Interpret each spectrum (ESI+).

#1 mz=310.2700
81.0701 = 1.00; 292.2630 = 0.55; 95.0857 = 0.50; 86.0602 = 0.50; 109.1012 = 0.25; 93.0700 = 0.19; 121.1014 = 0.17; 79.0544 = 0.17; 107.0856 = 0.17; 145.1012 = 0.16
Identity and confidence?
Small ions: 109.1012 C8H13+, 107.0856 C8H11+, 95.0857 C7H11+, 93.0700 C7H9+, 86.0602 C4H8NO+, 81.0701 C6H9+, 79.0544 C6H7+. Observed at 9.7 min.

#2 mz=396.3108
396.3117 = 1.00 [C23H42NO4+ precursor]; 378.2791 = 0.67; 318.2793 = 0.24 [C21H36NO+ (loss of C2H6O3)]; 164.0472 = 0.15 [C9H8O3+•]; 126.0317 = 0.13 [C6H6O3+•]; 182.0578 = 0.13 [C9H10O4+•]; 360.2905 = 0.12 [C23H38NO2+ (loss of 2 H2O)]; 85.1014 = 0.10 [C6H13+]; 336.2910 = 0.08 [C21H38NO2+ (loss of C2H4O2)]; 109.0050 = 0.05
Identity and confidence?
The ion is C23H42NO4+. This scan alone may not settle the call. Estimated probability 0.94. Observed at 9.7 min.

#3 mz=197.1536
141.0912 = 1.00 [C8H13O2+ (loss of C4H8)]; 197.1536 = 0.95 [C12H21O2+ precursor]; 155.0104 = 0.16; 179.1067 = 0.14; 113.9639 = 0.13; 98.9842 = 0.09; 135.1168 = 0.07 [C10H15+ (loss of C2H6O2)]; 95.0856 = 0.07 [C7H11+ (loss of C5H10O2)]; 127.0754 = 0.07 [C7H11O2+ (loss of C5H10)]; 131.9743 = 0.06
Annotation?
Likely formula C12H20O2 ([M+H]+, ion C12H21O2+). Estimated probability 0.86. Observed at 9.9 min.

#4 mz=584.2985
385.2744 = 1.00 [C25H37O3+ (loss of C4H10NO6P)]; 102.0551 = 0.29 [C4H8NO2+]; 93.0700 = 0.20 [C7H9+]; 91.0543 = 0.19 [C7H7+]; 105.0701 = 0.15 [C8H9+]; 79.0545 = 0.15 [C6H7+]; 119.0857 = 0.13 [C9H11+]; 81.0701 = 0.11 [C6H9+]; 107.0858 = 0.10 [C8H11+]; 104.1072 = 0.09 [C5H14NO+]
Annotation?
Tentative composition C29H47NO9P+. Estimated probability 0.82. Observed at 9.9 min.

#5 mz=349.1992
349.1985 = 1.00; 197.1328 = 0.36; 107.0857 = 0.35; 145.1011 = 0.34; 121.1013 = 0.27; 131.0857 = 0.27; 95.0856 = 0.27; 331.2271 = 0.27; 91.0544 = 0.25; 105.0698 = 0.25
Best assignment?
Small ions: 145.1011 C11H13+, 131.0857 C10H11+, 121.1013 C9H13+, 107.0857 C8H11+, 105.0698 C8H9+, 95.0856 C7H11+, 91.0544 C7H7+. Possible markers: 91.0544 (benzyl or tropylium). Observed at 10.0 min.

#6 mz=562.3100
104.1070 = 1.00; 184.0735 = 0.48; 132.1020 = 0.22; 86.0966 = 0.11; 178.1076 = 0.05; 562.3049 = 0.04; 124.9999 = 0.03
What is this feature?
Small ions: 132.1020 C6H14NO2+, 104.1070 C5H14NO+, 86.0966 C5H12N+. Possible markers: 104.1070 (choline). Observed at 10.1 min.

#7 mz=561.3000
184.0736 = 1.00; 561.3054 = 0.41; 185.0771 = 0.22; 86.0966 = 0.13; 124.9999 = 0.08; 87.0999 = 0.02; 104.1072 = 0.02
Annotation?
Small ions: 86.0966 C5H12N+. Observed at 10.1 min.

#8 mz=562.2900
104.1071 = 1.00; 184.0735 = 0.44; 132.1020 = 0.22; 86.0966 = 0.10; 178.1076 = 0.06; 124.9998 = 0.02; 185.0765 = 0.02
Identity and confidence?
Small ions: 132.1020 C6H14NO2+, 104.1071 C5H14NO+, 86.0966 C5H12N+. Possible markers: 104.1071 (choline). Observed at 10.1 min.

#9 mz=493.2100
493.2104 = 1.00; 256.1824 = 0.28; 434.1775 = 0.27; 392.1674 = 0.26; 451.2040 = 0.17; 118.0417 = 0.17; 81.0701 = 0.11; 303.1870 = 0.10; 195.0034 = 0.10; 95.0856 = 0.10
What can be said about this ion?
Small ions: 95.0856 C7H11+, 81.0701 C6H9+. Observed at 10.3 min.

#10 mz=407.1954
371.2201 = 1.00 [C21H32NaO4+ (loss of HCl)]; 247.1291 = 0.12; 233.1149 = 0.10 [C12H18NaO3+ (loss of C9H15ClO)]; 119.0859 = 0.07 [C9H11+]; 273.1459 = 0.07 [C15H22NaO3+ (loss of C6H11ClO)]; 95.0856 = 0.05 [C7H11+]; 107.0850 = 0.05 [C8H11+]; 81.0700 = 0.04; 145.1014 = 0.03; 259.1295 = 0.03
Best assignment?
Likely formula C21H33ClO4 ([M+Na]+, ion C21H33ClNaO4+). Estimated probability 0.82. Observed at 10.4 min.

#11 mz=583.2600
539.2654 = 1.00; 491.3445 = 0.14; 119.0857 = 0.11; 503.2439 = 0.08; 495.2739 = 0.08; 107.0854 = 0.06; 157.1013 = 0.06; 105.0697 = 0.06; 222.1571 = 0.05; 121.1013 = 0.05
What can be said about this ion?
Small ions: 157.1013 C12H13+, 121.1013 C9H13+, 119.0857 C9H11+, 107.0854 C8H11+, 105.0697 C8H9+. Observed at 10.5 min.

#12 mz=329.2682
117.0547 = 1.00 [C5H9O3+]; 297.1844 = 0.16; 107.0855 = 0.10 [C8H11+]; 119.0856 = 0.10 [C9H11+]; 131.0857 = 0.09 [C10H11+ (loss of C9H26O4)]; 105.0699 = 0.09 [C8H9+]; 93.0700 = 0.09 [C7H9+]; 213.1276 = 0.09; 95.0857 = 0.09 [C7H11+]; 143.0857 = 0.08 [C11H11+ (loss of C8H26O4)]
What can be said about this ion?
Tentative composition C19H37O4+. Observed at 10.6 min.

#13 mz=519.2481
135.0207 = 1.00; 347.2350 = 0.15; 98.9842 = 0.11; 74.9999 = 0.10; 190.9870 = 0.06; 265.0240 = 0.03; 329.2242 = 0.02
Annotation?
Formula candidates: C26H41NaO7P+, score 0.39; C21H45O10P2+, score 0.31; C23H45KO8P+, score 0.08. Observed at 10.6 min.

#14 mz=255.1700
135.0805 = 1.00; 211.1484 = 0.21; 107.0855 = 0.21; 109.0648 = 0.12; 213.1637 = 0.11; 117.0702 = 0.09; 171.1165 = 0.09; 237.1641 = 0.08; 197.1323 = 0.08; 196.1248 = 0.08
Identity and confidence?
Formula candidates: C13H23N2O3+, score 0.32. Small ions: 135.0805 C9H11O+, 109.0648 C7H9O+, 107.0855 C8H11+. Observed at 10.7 min.

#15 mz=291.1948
203.1067 = 1.00 [C13H15O2+ (loss of C5H12O)]; 147.0441 = 0.74 [C9H7O2+ (loss of C9H20O)]; 235.1330 = 0.48 [C14H19O3+ (loss of C4H8)]; 179.0704 = 0.47 [C10H11O3+ (loss of C8H16)]; 259.1692 = 0.47 [C17H23O2+ (loss of CH4O)]; 291.1951 = 0.05 [C18H27O3+ precursor]
What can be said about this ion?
Tentatively COC(=O)C=Cc1cc(C(C)(C)C)c(O)c(C(C)(C)C)c1 (C18H26O3, [M+H]+). Likely class: Cinnamic acids and derivatives. Estimated probability 0.58. Observed at 10.7 min.
Possible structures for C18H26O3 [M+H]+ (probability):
  COC(=O)C=Cc1cc(C(C)(C)C)c(O)c(C(C)(C)C)c1, p=58%
  COC(=O)C=Cc1cc(C(C)(C)C)cc(C(C)(C)C)c1O, p=9%
  something else, p=33%

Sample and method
Source given for the study: environmental samples
MS platform: Q Exactive
Study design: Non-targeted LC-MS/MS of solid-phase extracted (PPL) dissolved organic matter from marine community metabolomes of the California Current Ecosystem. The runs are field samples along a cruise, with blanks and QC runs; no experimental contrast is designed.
Material: seawater dissolved organic matter
Extract: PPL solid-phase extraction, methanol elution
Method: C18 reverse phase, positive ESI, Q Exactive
Latitude and longitude as deposited: 34.85 N, 121.57 W
Dataset: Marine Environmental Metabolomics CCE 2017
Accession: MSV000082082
